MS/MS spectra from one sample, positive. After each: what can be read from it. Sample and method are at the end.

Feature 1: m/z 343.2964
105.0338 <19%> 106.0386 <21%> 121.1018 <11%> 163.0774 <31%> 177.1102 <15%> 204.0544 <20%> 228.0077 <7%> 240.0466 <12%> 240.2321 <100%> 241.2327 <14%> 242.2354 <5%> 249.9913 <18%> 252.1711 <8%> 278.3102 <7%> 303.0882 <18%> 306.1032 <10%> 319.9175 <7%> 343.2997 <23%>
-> Fragment formulas: 240.2321 C15H30NO+, 121.1018 C9H13+, 105.0338 C7H5O+. Composition C19H39N2O3+; not identified further. It comes off at 4.8 min.

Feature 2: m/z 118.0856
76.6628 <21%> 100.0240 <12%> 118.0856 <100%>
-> Ion formula probably C5H12NO2+. This scan alone may not settle the call. It comes off at 5.0 min.

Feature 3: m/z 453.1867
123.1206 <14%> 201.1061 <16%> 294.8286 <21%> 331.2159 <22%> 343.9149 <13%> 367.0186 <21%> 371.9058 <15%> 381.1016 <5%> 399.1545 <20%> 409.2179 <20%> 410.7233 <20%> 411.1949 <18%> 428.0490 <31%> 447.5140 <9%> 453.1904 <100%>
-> Ion formula probably C24H30NaO7+. Another ion of the same compound would help confirm this. Much of the strong signal is not assigned to this ion. It comes off at 5.3 min.

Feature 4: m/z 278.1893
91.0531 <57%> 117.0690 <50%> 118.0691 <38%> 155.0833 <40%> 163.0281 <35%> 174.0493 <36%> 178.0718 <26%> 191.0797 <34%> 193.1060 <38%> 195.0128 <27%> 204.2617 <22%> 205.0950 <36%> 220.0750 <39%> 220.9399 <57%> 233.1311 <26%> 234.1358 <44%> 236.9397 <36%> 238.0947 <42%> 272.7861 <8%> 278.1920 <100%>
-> Fragment formulas: 233.1311 C18H17+, 117.0690 C9H9+, 91.0531 C7H7+. Ion formula probably C20H24N+. Much of the strong signal is not assigned to this ion. It comes off at 4.7 min.

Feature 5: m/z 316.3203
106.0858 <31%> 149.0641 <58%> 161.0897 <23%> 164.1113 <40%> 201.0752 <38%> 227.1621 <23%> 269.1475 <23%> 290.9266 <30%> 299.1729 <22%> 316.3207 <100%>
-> Ion formula probably C19H42NO2+. This scan alone may not settle the call. Much of the strong signal is not assigned to this ion. It comes off at 5.7 min.

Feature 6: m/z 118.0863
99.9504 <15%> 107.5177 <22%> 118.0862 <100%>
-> Ion formula probably C5H12NO2+. This scan alone may not settle the call. It comes off at 5.2 min.

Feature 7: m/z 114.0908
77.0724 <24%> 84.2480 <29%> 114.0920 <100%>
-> Ion formula probably C6H12NO+. This scan alone may not settle the call. It comes off at 5.3 min.

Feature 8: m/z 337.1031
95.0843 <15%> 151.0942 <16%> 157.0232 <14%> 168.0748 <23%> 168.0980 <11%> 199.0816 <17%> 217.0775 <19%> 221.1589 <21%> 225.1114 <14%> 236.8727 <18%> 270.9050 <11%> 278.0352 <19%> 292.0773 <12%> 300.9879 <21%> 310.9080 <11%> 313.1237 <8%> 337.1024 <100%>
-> Ion formula probably C18H18NaO5+. Another ion of the same compound would help confirm this. Much of the strong signal is not assigned to this ion. It comes off at 5.0 min.

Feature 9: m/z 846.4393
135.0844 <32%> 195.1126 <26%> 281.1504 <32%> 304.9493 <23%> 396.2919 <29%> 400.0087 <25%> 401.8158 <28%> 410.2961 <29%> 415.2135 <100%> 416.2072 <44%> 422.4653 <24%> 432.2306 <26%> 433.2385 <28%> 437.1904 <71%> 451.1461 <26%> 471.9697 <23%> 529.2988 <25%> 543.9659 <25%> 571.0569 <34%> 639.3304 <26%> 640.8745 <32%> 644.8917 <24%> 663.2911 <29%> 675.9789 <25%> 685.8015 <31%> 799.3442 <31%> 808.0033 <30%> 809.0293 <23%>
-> Ion formula probably C48H64NO12+. Another ion of the same compound would help confirm this. Much of the strong signal is not assigned to this ion. It comes off at 5.4 min.

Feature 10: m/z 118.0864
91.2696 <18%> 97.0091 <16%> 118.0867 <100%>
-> Ion formula probably C5H12NO2+. This scan alone may not settle the call. It comes off at 5.5 min.

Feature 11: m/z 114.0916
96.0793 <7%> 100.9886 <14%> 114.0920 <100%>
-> Ion formula probably C6H12NO+. This scan alone may not settle the call. It comes off at 5.4 min.

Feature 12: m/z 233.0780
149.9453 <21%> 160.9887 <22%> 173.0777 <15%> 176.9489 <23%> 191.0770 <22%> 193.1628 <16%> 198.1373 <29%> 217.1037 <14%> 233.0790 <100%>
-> Ion formula probably C11H14NaO4+. This scan alone may not settle the call. It comes off at 5.1 min.

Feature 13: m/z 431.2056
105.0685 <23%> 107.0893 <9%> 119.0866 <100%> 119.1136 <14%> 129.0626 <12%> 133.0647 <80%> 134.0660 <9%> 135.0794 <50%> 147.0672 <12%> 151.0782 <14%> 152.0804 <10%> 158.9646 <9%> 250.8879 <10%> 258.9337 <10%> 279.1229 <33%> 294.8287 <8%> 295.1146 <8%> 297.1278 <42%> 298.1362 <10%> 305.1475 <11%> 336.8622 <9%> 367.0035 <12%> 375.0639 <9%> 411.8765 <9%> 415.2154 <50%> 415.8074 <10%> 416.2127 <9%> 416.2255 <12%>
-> Peaks explained: 297.1278 C22H17O+, 135.0794 C9H11O+, 133.0647 C9H9O+, 119.0866 C9H11+. Ion formula probably C24H31O7+. (p = 0.84). It comes off at 5.3 min.

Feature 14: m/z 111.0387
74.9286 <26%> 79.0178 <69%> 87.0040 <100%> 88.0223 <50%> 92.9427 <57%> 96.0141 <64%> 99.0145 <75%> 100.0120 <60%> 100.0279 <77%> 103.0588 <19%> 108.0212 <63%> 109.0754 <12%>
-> Not annotated. It comes off at 5.2 min.

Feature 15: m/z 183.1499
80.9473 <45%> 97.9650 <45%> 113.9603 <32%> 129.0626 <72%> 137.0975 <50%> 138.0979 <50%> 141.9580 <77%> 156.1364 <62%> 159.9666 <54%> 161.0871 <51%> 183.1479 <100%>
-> Ion formula probably C10H19N2O+. Another ion of the same compound would help confirm this. Much of the strong signal is not assigned to this ion. It comes off at 4.8 min.

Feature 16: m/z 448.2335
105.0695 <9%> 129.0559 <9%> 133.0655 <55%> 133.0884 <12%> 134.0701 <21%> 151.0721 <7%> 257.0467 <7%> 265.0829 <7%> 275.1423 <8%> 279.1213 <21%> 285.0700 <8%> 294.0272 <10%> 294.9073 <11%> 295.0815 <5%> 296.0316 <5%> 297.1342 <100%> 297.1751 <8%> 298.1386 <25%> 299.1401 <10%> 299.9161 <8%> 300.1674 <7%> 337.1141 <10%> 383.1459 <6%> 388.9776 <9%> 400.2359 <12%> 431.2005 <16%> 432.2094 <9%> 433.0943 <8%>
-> Ion formula probably C24H34NO7+. Another ion of the same compound would help confirm this. (p = 0.79). It comes off at 5.1 min.

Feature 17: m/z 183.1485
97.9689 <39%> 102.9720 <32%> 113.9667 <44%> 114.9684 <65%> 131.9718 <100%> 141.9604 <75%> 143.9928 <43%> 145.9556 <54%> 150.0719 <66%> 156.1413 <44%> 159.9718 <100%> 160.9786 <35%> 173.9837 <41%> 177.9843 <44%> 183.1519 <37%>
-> Ion formula probably C10H19N2O+. The call may need more than this one scan. Much of the strong signal is not assigned to this ion. It comes off at 5.6 min.

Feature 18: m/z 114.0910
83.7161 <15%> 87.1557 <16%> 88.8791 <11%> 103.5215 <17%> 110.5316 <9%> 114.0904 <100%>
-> Ion formula probably C6H12NO+. This scan alone may not settle the call. It comes off at 4.7 min.

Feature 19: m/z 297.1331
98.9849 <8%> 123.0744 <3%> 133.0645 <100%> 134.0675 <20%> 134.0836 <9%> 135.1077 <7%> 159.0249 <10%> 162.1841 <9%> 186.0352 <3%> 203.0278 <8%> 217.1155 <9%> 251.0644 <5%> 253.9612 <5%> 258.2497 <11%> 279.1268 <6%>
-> Ion formula probably C15H21O6+. May be an in-source fragment. (p = 0.55). It comes off at 5.1 min.

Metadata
Study organism: Homo sapiens
Instrument: maXis
Preparation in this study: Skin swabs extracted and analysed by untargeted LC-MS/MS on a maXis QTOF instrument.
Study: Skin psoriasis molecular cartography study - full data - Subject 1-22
Keywords: Skin, Psoriasis
